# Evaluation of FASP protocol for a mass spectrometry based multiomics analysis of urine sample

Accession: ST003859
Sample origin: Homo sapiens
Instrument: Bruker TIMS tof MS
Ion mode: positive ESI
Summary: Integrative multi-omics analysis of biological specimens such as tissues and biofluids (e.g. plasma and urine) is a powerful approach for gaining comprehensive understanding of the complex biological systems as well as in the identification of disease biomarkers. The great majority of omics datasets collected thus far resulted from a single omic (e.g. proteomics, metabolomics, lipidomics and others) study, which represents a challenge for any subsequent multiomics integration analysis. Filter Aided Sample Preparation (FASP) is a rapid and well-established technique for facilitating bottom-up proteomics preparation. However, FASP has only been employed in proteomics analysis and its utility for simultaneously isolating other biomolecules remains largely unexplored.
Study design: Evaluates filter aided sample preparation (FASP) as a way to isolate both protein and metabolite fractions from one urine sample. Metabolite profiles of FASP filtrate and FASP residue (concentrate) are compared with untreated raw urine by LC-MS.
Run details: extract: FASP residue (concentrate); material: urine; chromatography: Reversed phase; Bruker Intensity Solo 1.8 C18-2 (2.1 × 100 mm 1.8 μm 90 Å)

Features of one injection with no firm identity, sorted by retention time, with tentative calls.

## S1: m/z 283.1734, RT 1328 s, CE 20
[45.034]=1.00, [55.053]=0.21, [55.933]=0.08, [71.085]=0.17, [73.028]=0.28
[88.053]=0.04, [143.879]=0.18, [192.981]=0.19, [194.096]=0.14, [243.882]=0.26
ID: Ranked ion formulas (unconfirmed): C12H27O7+ 0.53. Top candidate: [M+H]+ of C12H26O7. Assuming C12H27O7+: fragments: 73.028 C3H5O2+, 71.085 C5H11+, 45.034 C2H5O+. The spectrum may be mixed.

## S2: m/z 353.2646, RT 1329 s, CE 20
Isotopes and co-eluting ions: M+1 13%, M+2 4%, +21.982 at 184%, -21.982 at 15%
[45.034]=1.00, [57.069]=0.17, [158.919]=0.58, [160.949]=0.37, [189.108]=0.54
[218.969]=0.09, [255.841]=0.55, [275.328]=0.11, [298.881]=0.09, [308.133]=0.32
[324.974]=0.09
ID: Small ions: 57.069 C4H9+, 45.034 C2H5O+.

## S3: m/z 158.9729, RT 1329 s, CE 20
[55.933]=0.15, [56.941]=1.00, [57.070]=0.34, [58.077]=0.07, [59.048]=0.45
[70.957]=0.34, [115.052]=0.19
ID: Likely inorganic or metal-containing ion.

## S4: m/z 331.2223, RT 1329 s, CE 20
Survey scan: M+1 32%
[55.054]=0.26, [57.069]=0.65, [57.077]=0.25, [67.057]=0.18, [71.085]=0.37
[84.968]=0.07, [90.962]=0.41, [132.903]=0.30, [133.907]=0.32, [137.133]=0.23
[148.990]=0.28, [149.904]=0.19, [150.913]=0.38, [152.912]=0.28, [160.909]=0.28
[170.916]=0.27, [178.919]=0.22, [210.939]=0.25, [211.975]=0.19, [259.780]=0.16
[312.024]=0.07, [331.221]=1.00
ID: Small ions: 71.085 C5H11+, 55.054 C4H7+.

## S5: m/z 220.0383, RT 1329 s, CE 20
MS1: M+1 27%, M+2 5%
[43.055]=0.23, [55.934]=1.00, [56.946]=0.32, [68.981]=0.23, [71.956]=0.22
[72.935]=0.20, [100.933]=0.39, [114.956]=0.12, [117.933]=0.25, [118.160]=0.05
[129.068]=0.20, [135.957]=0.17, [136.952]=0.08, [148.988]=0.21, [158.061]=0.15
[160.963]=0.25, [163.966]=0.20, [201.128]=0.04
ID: Likely inorganic or metal-containing ion.

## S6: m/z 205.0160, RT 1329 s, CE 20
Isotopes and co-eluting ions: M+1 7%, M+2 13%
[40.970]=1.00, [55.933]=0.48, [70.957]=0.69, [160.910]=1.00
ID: Likely inorganic or metal-containing ion.

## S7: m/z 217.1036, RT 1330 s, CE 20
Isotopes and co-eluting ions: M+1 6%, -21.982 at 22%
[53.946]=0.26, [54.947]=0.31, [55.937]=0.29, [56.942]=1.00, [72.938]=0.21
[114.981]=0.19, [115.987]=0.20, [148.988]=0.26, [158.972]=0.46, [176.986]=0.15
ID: Likely inorganic or metal-containing ion. A better scan would help confirm this.

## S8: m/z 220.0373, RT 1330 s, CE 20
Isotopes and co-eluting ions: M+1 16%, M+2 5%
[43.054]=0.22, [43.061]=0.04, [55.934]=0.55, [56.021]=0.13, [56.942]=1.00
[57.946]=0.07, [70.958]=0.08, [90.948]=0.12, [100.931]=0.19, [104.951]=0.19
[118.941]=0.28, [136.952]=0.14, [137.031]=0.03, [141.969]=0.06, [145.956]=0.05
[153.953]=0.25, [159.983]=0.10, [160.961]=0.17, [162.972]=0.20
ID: Likely inorganic or metal-containing ion.

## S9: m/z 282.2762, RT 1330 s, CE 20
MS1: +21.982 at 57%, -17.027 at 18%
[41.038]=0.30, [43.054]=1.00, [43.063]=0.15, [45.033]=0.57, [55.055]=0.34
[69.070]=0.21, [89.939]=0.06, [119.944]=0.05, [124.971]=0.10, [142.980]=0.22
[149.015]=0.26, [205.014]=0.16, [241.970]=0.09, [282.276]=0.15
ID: Small ions: 69.070 C5H9+, 45.033 C2H5O+, 43.054 C3H7+, 41.038 C3H5+.

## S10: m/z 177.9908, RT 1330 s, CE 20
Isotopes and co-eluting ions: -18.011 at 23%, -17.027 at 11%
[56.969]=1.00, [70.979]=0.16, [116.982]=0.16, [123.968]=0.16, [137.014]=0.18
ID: Likely inorganic or metal-containing ion.

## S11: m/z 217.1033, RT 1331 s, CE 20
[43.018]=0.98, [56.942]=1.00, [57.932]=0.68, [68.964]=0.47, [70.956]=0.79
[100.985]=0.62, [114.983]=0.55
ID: Likely inorganic or metal-containing ion. A better scan would help confirm this.

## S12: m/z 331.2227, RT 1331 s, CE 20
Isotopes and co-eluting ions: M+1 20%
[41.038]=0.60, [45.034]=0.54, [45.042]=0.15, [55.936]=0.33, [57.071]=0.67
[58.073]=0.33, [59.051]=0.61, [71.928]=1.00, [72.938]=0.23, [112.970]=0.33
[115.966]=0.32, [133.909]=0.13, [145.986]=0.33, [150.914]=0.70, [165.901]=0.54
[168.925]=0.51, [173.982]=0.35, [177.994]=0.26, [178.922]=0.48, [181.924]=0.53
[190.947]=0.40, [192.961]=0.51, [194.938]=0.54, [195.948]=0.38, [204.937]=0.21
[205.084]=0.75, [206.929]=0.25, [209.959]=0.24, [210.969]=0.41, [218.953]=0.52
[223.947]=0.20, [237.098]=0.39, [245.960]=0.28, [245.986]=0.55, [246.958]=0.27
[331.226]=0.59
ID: Small ions: 45.034 C2H5O+, 41.038 C3H5+.

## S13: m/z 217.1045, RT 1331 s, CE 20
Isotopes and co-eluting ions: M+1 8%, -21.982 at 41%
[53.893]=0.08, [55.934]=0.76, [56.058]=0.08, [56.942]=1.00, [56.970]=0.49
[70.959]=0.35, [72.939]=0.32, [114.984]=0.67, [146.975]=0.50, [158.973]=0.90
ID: Likely inorganic or metal-containing ion.

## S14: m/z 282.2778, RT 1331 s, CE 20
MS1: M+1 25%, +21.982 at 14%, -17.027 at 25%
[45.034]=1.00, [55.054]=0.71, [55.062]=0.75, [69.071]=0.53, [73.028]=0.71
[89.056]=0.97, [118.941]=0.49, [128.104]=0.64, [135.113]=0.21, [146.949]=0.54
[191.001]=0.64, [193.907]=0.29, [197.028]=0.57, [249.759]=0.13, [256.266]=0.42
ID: Best ion formula, uncertain: C18H36NO+. Some main peaks are unassigned, so the spectrum may be mixed.

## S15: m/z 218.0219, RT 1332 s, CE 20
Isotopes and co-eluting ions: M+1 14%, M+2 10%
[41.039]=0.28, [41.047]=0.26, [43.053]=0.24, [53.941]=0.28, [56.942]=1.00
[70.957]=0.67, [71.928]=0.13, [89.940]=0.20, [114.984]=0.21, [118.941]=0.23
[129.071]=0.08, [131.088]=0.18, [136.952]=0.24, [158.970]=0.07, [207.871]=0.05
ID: Likely inorganic or metal-containing ion.

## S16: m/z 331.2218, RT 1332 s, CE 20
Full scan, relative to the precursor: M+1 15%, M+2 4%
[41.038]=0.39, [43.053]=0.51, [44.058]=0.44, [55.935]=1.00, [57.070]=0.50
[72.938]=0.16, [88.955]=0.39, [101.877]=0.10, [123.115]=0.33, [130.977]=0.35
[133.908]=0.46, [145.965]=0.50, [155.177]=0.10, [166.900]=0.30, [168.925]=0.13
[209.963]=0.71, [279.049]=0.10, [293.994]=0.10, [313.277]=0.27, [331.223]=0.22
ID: Small ions: 57.070 C4H9+, 43.053 C3H7+.
